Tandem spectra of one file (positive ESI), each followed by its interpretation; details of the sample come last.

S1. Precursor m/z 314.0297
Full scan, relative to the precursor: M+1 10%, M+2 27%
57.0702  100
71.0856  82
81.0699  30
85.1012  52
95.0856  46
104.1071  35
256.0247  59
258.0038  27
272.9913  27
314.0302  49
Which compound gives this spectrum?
Low-mass fragments fit 104.1071 C5H14NO+, 95.0856 C7H11+, 85.1012 C6H13+, 81.0699 C6H9+, 71.0856 C5H11+, 57.0702 C4H9+. Candidate ion formulas, none certain: C10H13NNaO7S+, score 0.12. Eluted at 15.7 min. Energy setting: 32.

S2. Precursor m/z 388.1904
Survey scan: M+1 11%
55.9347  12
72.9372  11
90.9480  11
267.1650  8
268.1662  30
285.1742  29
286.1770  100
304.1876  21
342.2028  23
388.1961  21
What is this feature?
Candidate ion formulas, none certain: C17H30N3O5S+, score 0.12. Eluted at 15.5 min. Energy setting: 32.

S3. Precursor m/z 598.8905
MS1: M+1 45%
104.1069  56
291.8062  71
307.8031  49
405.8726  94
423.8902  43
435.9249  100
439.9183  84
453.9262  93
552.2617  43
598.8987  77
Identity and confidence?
Reads as inorganic or metal-containing ion. (p = 0.80). Eluted at 15.6 min. Energy setting: 32.

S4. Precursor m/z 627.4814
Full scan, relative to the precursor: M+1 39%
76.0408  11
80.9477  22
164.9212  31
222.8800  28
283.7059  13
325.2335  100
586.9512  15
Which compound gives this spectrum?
Composition C34H68NaO8+; not identified further. Another ion of the same compound would help confirm this. Some main peaks are unassigned, so the spectrum may be mixed. Eluted at 15.5 min. Energy setting: 32.

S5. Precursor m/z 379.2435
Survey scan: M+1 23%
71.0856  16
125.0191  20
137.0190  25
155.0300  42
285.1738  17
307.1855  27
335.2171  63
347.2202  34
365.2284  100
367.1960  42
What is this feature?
Low-mass fragments fit 71.0856 C5H11+. Eluted at 15.5 min. Energy setting: 32.

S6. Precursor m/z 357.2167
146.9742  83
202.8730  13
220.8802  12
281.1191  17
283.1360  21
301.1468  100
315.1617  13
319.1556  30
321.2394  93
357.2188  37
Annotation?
Best ion formula, uncertain: C18H35ClNaO3+. This scan alone may not settle the call. Some main peaks are unassigned, so the spectrum may be mixed. The spectrum may be mixed. Eluted at 15.5 min. Energy setting: 32.

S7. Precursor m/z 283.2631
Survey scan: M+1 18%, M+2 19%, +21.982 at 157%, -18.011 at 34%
57.0701  42 = C4H9+
69.0699  41 = C5H9+
81.0699  55 = C6H9+
83.0855  45 = C6H11+
95.0855  45 = C7H11+ (C11H24O2 lost)
97.1013  30 = C7H13+ (C11H22O2 lost)
135.1168  42 = C10H15+ (C8H20O2 lost)
247.2413  30 = C18H31+ (2 H2O lost)
251.0453  100
281.1179  30
Best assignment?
Composition C18H35O2+; not identified further. Likely class: Fatty Acyls. (p = 1.00). Eluted at 15.5 min. Energy setting: 32.

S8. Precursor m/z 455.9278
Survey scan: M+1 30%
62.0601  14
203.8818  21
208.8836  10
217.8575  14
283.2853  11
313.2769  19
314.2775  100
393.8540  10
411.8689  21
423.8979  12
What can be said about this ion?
Reads as inorganic or metal-containing ion. This scan alone may not settle the call. (p = 0.78). Eluted at 15.7 min. Energy setting: 32.

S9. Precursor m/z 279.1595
57.0701  7 = C4H9+
95.0857  9 = C7H11+ (C9H12O4 lost)
104.1069  10
149.0237  100 = C8H5O3+ (C8H18O lost)
205.0020  8
208.8842  6
217.0014  10
235.0117  13
247.0143  6
265.0234  5
Best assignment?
C16H23O4+; most likely C16H22O4 as [M+H]+. No structure assigned. Likely class: Benzene and substituted derivatives. (p = 0.85) The spectrum may be mixed. Eluted at 15.7 min. Energy setting: 32.
Structure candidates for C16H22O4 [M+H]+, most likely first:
  Dibutyl phthalate, CCCCOC(=O)c1ccccc1C(=O)OCCCC (0.39)
  Diisobutyl phthalate, CC(C)COC(=O)c1ccccc1C(=O)OCC(C)C (0.08)
  Octyl hydrogen phthalate, CCCCCCCCOC(=O)c1ccccc1C(=O)O (0.04)
  other (0.49)

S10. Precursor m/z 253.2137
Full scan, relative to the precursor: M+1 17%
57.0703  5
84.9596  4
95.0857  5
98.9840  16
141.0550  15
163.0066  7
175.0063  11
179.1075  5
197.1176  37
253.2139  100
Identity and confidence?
Low-mass fragments fit 57.0703 C4H9+. Eluted at 15.6 min. Energy setting: 32.

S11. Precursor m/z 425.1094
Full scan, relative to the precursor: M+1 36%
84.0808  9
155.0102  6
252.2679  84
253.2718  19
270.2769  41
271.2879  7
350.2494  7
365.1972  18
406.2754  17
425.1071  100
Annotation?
Low-mass fragments fit 84.0808 C5H10N+. Eluted at 15.7 min. Energy setting: 32.

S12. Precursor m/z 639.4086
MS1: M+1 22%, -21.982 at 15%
71.0401  4
71.0495  2 = C4H7O+
80.9481  3
127.0360  2 = C4H8NaO3+
171.0642  3
199.0946  3 = C8H16NaO4+
271.1508  2
287.1465  2 = C12H24NaO6+
553.2982  6 = C27H46NaO10+ (C6H14 lost)
639.4081  100 = precursor
Annotation?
C33H60NaO10+; most likely C33H60O10 as [M+Na]+. No structure assigned. This scan alone may not settle the call. (p = 0.85). Eluted at 15.6 min. Energy setting: 32.

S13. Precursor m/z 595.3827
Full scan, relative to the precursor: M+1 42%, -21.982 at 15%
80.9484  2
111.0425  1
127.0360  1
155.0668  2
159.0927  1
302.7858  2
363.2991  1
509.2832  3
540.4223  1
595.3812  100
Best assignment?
Best ion formula, uncertain: C33H55O9+. This scan alone may not settle the call. Eluted at 15.6 min. Energy setting: 32.

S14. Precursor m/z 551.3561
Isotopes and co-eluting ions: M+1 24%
57.0701  3 = C4H9+
71.0852  2 = C5H11+
80.9476  3
95.0855  3 = C7H11+
107.0494  2 = C7H7O+
149.0609  2
171.0627  2 = C6H12NaO4+
199.0931  2
465.2462  3 = C23H38NaO8+ (C6H14 lost)
551.3534  100 = precursor
Best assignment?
C29H52NaO8+; most likely C29H52O8 as [M+Na]+. No structure assigned. This scan alone may not settle the call. (p = 0.92). Eluted at 15.6 min. Energy setting: 32.
Structure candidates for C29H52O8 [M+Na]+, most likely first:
  CCCCCCC(C)(C)c1ccc(OCCOCCOCCOCCOCCOCCOCCO)cc1 (0.44)
  CCC(C)(C)CC(C)(C)c1ccc(OCCOCCOCCOCCOCCOCCOCCO)cc1 (in silico) (0.03)
  other (0.53)

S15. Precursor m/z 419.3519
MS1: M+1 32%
57.0702  17 = C4H9+
71.0857  17 = C5H11+
85.1011  11 = C6H13+
95.0856  13 = C7H11+
104.1066  6
107.0493  100 = C7H7O+
124.9999  48
149.0596  13 = C9H9O2+
163.0154  72
181.0268  20
Identity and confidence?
Best ion formula, uncertain: C27H47O3+. (p = 0.79). Eluted at 15.7 min. Energy setting: 32.
Structure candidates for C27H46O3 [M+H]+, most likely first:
  octadecyl 3-(4-hydroxyphenyl)propanoate, CCCCCCCCCCCCCCCCCCOC(=O)CCc1ccc(O)cc1 (0.16)
  nonadecyl 2-(4-hydroxyphenyl)acetate, CCCCCCCCCCCCCCCCCCCOC(=O)Cc1ccc(O)cc1 (0.08)
  3-(4-octadecoxyphenyl)propanoic acid, CCCCCCCCCCCCCCCCCCOc1ccc(CCC(=O)O)cc1 (0.06)
  3-(4-hydroxyphenyl)propyl octadecanoate, CCCCCCCCCCCCCCCCCC(=O)OCCCc1ccc(O)cc1 (0.06)
  other (0.64)

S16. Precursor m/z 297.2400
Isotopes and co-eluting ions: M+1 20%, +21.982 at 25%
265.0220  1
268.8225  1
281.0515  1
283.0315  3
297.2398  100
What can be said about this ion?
Reads as siloxane background ion. This scan alone may not settle the call. (p = 0.93). Eluted at 15.5 min. Energy setting: 32.

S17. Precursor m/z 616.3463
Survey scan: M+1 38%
80.9480  18
98.0601  17 = C5H8NO+
170.0818  27 = C8H12NO3+
188.0917  100 = C8H14NO4+
220.0386  14
302.7987  12
313.2737  83 = C19H37O3+
335.1507  16
520.3100  11
532.3030  19 = C26H47NO8P+ (CH8O4 lost)
What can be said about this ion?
Best ion formula, uncertain: C27H55NO12P+. (p = 0.62). Eluted at 15.6 min. Energy setting: 32.
Structure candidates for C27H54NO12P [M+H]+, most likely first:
  CCCCCCCCCCCCCCCC(=O)OCC(O)COP(=O)(O)OCCNCC1(O)OCC(O)C(O)C1O (0.16)
  CCCCCCCCCCCCCCCC(=O)OC(CO)COP(=O)(O)OCCNCC1(O)OCC(O)C(O)C1O (0.12)
  other (0.72)

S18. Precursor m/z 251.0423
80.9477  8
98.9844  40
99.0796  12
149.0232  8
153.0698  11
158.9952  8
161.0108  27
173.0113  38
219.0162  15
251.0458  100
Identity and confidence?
Reads as metal adduct ion. (p = 0.53) The spectrum may be mixed. Eluted at 15.6 min. Energy setting: 32.

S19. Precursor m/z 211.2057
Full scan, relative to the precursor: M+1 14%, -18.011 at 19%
57.0702  100 = C4H9+ (C10H18O lost)
69.0700  34 = C5H9+ (C9H18O lost)
71.0856  78 = C5H11+ (C9H16O lost)
81.0701  48 = C6H9+ (C8H18O lost)
85.1011  36 = C6H13+ (C8H14O lost)
95.0855  90 = C7H11+ (C7H16O lost)
109.1016  39 = C8H13+ (C6H14O lost)
127.9560  36
145.9665  32
159.9826  32
Annotation?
[M+H-H2O]+ of C14H28O2; a weak lead is Myristic acid, CCCCCCCCCCCCCC(=O)O or something close to it. (p = 0.64). Eluted at 15.5 min. Energy setting: 32.
Structure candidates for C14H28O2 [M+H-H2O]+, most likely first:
  Myristic acid, CCCCCCCCCCCCCC(=O)O (0.64)
  2-hydroxytetradecan-5-one, CCCCCCCCCC(=O)CCC(C)O (0.08)
  1-hydroxytetradecan-4-one, CCCCCCCCCCC(=O)CCCO (0.05)
  other (0.23)

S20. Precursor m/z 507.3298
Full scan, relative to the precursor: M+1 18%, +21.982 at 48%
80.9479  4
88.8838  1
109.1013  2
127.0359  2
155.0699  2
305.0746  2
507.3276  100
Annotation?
Composition C27H48NaO7+; not identified further. This scan alone may not settle the call. Eluted at 15.6 min. Energy setting: 32.

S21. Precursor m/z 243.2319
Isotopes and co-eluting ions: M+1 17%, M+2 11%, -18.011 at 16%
57.0702  16 = C4H9+ (C11H22O2 lost)
69.0700  8 = C5H9+ (C10H22O2 lost)
71.0857  9 = C5H11+ (C10H20O2 lost)
83.0856  6 = C6H11+ (C9H20O2 lost)
85.1014  5 = C6H13+ (C9H18O2 lost)
95.0855  5 = C7H11+ (C8H20O2 lost)
103.0755  20 = C5H11O2+ (C10H20 lost)
117.0910  13 = C6H13O2+ (C9H18 lost)
220.8847  7
243.2318  100 = precursor
Best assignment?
C15H31O2+; most likely C15H30O2 as [M+H]+. No structure assigned. (p = 0.96). Eluted at 15.5 min. Energy setting: 32.
Structure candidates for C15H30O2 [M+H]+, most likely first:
  Pentadecanoic acid, CCCCCCCCCCCCCCC(=O)O (0.12)
  Methyl tetradecanoate, CCCCCCCCCCCCCC(=O)OC (0.04)
  other (0.84)

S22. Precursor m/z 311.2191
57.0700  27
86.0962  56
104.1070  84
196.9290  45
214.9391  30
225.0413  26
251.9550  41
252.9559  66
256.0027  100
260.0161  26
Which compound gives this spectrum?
Low-mass fragments fit 104.1070 C5H14NO+, 86.0962 C5H12N+, 57.0700 C4H9+. The spectrum may be mixed. Eluted at 15.6 min. Energy setting: 32.

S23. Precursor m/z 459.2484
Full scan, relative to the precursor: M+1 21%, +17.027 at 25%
51.0242  3
57.0702  3 = C4H9+
71.0857  2 = C5H11+
85.1013  2 = C6H13+
95.0856  2 = C7H11+
146.9819  33 = C2H5NaO4P+
176.9925  2 = C3H7NaO5P+
313.2738  18 = C19H37O3+ (C2H4NaO4P lost)
415.2228  2 = C19H37NaO6P+ (C2H4O lost)
459.2484  100 = precursor
Annotation?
Best ion formula, uncertain: C21H41NaO7P+. (p = 0.59). Eluted at 15.7 min. Energy setting: 32.
Structure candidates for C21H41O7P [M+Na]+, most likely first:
  CCCCCCCCCCCCCCCC(=O)OCC(O)COP1(=O)OCCO1 (in silico) (0.12)
  other (0.88)

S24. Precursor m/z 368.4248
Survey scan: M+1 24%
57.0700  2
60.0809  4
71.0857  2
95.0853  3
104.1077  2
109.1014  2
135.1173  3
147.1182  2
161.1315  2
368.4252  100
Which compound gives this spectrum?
Best ion formula, uncertain: C25H54N+. Eluted at 15.7 min. Energy setting: 32.

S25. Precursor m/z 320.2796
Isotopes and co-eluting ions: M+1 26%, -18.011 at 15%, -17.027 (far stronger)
57.0702  23 = C4H9+
71.0856  24 = C5H11+
85.1012  18 = C6H13+
95.0857  21 = C7H11+
109.1017  13 = C8H13+
203.8734  17
211.2054  54 = C14H27O+ (C3H11NO3 lost)
219.8673  15
221.8845  19
285.2423  100 = C17H33O3+ (H2O + NH3 lost)
Identity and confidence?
Probably MG 14:0, C17H34O4, as [M+NH4]+. (p = 0.83). Eluted at 15.5 min. Energy setting: 32.

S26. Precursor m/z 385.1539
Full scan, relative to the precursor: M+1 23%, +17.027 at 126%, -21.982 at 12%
80.9476  10
82.9446  11
95.0853  4
100.1123  5
130.9803  3
164.9244  4
273.0283  100 = C12H11NaO4P+ (C8H16 lost)
286.8827  3
311.2931  6
353.1804  10
Best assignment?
Likely 2-Ethylhexyl diphenyl phosphate, CCCCC(CC)COP(=O)(Oc1ccccc1)Oc1ccccc1 (C20H27O4P, [M+Na]+). (p = 0.86). Eluted at 15.5 min. Energy setting: 32.
Structure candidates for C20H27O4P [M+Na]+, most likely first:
  2-Ethylhexyl diphenyl phosphate, CCCCC(CC)COP(=O)(Oc1ccccc1)Oc1ccccc1 (0.86)
  other (0.14)

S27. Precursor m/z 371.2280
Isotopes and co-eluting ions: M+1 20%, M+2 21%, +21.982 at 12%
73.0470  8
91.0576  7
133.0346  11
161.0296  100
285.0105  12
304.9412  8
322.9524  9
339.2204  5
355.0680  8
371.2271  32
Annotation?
Best ion formula, uncertain: C16H35O9+. The call may need more than this one scan. Eluted at 15.5 min. Energy setting: 32.

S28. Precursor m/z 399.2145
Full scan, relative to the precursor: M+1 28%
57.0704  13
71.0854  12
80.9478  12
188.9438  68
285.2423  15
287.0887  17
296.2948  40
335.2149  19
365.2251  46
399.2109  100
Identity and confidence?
Low-mass fragments fit 71.0854 C5H11+, 57.0704 C4H9+. Eluted at 15.5 min. Energy setting: 32.

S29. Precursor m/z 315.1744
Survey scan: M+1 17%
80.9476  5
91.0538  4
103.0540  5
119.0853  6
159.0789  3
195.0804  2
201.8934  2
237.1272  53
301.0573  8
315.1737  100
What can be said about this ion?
Precursor loses C6H6 to 237.1272. Candidate ion formulas, none certain: C23H23O+, score 0.92. Under C23H23O+: assigned ions: 237.1272 C17H17O+, 119.0853 C9H11+, 103.0540 C8H7+, 91.0538 C7H7+. Eluted at 15.6 min. Energy setting: 32.

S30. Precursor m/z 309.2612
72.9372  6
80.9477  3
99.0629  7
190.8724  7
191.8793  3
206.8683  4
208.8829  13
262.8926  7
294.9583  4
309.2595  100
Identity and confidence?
No confident match or formula. The spectrum may be mixed. Eluted at 15.5 min. Energy setting: 32.

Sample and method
Organism or sample type: Homo sapiens
Acquired on: Thermo Q Exactive HF-X Orbitrap
Study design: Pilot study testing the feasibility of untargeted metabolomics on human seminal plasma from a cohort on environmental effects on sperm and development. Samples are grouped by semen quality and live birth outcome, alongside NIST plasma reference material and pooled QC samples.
Run details: clinical group: normal semen quality; material: seminal plasma; birth outcome: Live birth; seminal quality: NSQ; chromatography: Reversed phase; Acquity UPLC HSS T3 C18 (100 x 2.1mm, 1.8um)
Title: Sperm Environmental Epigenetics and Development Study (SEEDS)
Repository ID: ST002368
